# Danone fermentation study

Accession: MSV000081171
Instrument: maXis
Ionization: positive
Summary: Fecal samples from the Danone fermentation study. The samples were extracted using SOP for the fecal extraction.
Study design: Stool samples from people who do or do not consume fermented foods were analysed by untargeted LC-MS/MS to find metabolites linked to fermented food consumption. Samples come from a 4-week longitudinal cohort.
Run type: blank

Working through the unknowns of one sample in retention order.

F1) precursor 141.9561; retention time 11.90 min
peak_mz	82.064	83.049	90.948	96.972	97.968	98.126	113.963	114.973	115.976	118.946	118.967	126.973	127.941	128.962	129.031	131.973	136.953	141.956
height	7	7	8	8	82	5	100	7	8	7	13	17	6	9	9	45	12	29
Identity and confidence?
Likely inorganic or metal-containing ion.

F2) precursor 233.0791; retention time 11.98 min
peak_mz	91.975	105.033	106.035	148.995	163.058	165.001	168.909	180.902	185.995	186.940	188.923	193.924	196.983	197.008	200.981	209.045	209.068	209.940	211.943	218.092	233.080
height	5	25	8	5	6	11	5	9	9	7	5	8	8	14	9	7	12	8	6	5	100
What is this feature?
Tentative composition C11H14NaO4+. A better scan would help confirm this.

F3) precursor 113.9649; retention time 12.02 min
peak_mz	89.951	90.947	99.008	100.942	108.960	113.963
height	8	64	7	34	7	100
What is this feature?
Likely inorganic or metal-containing ion.

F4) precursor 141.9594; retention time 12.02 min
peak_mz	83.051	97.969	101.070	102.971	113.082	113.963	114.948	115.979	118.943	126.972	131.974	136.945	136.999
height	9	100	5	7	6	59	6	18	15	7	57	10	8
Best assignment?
Likely inorganic or metal-containing ion.

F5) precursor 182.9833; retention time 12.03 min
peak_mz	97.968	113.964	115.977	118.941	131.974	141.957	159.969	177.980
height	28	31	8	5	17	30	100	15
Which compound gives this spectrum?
Likely inorganic or metal-containing ion.

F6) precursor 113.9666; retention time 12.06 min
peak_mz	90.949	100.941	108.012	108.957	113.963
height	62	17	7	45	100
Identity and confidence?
Likely inorganic or metal-containing ion. A better scan would help confirm this.

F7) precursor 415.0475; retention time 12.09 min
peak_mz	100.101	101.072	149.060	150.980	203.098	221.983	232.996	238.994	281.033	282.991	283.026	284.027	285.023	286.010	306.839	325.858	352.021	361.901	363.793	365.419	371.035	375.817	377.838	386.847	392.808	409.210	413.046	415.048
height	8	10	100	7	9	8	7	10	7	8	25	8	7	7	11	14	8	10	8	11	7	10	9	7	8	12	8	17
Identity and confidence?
Tentative composition C15H16ClN4O6S+.
Possible structures for C15H15ClN4O6S [M+H]+ (probability): CCOC(=O)c1ccccc1S(=O)(=O)NC(=O)Nc1nc(Cl)cc(OC)n1 (47%); other (53%)
Fragment ions: 221.983 C3H9ClNO6S+; 149.060 C9H9O2+

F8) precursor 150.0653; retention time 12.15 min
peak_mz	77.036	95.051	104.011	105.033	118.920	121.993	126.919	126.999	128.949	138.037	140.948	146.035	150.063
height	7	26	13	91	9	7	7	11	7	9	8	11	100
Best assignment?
Tentative composition C7H8N3O+. A better scan would help confirm this.

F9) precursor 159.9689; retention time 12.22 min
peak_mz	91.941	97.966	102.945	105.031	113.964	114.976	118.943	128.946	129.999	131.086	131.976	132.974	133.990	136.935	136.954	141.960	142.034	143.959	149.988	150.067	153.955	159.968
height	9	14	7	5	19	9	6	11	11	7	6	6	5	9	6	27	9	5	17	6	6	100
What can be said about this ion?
Likely inorganic or metal-containing ion.

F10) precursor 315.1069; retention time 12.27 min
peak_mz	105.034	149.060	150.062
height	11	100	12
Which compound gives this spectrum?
Ranked ion formulas (unconfirmed): C14H19O8+ (score 0.45, explains 54%). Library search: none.

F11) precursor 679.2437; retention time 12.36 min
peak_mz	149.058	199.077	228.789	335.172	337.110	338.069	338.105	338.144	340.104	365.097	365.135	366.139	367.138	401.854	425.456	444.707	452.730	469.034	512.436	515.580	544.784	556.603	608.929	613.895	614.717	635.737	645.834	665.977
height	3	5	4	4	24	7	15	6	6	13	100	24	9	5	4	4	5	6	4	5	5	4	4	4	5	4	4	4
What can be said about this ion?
Likely formula C35H34N8O5S ([M+H]+, ion C35H35N8O5S+).
Possible structures for C35H34N8O5S [M+H]+ (probability): [C-]#[N+]C(=Cc1cc2c(s1)-c1ccc(N(C)CCOC(=O)NCc3ccc(COc4nc(N)nc5nc[nH]c45)cc3)cc1C2(C)C)C(=O)OC (21%); COC(=O)C(C#N)=Cc1cc2c(s1)-c1ccc(N(C)CCOC(=O)NCc3ccc(COc4nc(N)nc5nc[nH]c45)cc3)cc1C2(C)C (12%); other (67%)
Fragment ions: 340.104 C16H14N5O4+

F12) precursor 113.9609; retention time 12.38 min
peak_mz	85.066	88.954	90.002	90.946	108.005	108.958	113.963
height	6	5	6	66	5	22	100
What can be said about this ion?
Likely inorganic or metal-containing ion.

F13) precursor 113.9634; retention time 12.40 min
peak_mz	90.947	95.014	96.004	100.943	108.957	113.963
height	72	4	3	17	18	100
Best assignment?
Likely iron adduct ion: FeC2H4NO+.

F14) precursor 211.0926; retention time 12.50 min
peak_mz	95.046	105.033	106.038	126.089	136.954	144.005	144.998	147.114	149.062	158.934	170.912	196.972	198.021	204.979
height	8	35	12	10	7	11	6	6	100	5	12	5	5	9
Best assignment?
Tentative composition C9H16NaO4+. A better scan would help confirm this. Some main peaks are unassigned, so the spectrum may be mixed.

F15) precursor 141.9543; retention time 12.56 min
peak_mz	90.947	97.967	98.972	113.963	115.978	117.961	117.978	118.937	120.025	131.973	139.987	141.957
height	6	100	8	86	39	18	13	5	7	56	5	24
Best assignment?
Likely inorganic or metal-containing ion.

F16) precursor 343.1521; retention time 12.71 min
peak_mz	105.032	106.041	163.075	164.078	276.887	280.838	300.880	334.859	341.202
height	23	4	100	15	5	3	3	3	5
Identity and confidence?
[M+H]+ of C20H22O5, probably Di(propylene glycol) dibenzoate, CC(COCC(C)OC(=O)c1ccccc1)OC(=O)c1ccccc1. A better scan would help confirm this.
Possible structures for C20H22O5 [M+H]+ (probability): Di(propylene glycol) dibenzoate, CC(COCC(C)OC(=O)c1ccccc1)OC(=O)c1ccccc1 (75%); 2-(2-benzoyloxypropoxy)propyl benzoate, CC(COC(=O)c1ccccc1)OCC(C)OC(=O)c1ccccc1 (4%); other (21%)
Fragment ions: 163.075 C10H11O2+

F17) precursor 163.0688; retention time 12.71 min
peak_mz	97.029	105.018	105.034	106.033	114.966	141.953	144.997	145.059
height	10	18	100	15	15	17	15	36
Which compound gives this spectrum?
Precursor loses H2O to 145.059. Small ions: 105.018 C3H5O4+. No formula scored well. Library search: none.

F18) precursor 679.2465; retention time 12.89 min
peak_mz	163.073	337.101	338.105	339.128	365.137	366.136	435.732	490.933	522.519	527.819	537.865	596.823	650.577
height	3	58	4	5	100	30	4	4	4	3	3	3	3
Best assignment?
Tentative composition C35H35N8O5S+. A better scan would help confirm this.
Possible structures for C35H34N8O5S [M+H]+ (probability): [C-]#[N+]C(=Cc1cc2c(s1)-c1ccc(N(C)CCOC(=O)NCc3ccc(COc4nc(N)nc5nc[nH]c45)cc3)cc1C2(C)C)C(=O)OC (19%); COC(=O)C(C#N)=Cc1cc2c(s1)-c1ccc(N(C)CCOC(=O)NCc3ccc(COc4nc(N)nc5nc[nH]c45)cc3)cc1C2(C)C (7%); other (74%)
Fragment ions: 339.128 C18H19N4OS+

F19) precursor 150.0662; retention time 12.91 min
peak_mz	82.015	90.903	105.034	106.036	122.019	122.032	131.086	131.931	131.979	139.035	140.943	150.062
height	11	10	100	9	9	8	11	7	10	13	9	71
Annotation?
Likely formula C7H7N3O ([M+H]+, ion C7H8N3O+).

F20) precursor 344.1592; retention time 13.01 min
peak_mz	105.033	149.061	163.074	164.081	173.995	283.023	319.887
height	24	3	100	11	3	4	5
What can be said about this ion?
Tentative composition C20H23O5+. The selected precursor is its M+1 isotope peak.
